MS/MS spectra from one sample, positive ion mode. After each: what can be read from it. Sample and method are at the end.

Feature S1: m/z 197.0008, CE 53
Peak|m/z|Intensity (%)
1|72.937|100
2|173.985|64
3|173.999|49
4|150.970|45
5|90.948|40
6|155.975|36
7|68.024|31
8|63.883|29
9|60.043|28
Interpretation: Reads as inorganic or metal-containing ion. Observed at 894 s.

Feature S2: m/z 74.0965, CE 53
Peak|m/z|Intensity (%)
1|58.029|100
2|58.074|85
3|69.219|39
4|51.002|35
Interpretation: Ion formula probably C4H12N+. This scan alone may not settle the call. Some main peaks are unassigned, so the spectrum may be mixed. Observed at 894 s.

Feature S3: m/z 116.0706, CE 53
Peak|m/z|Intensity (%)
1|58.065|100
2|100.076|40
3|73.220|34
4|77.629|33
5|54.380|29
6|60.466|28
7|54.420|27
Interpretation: The ion is C5H10NO2+. This scan alone may not settle the call. Some main peaks are unassigned, so the spectrum may be mixed. Observed at 894 s.

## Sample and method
Mass spectrometer: Thermo Q Exactive Orbitrap
Run type: blank
Data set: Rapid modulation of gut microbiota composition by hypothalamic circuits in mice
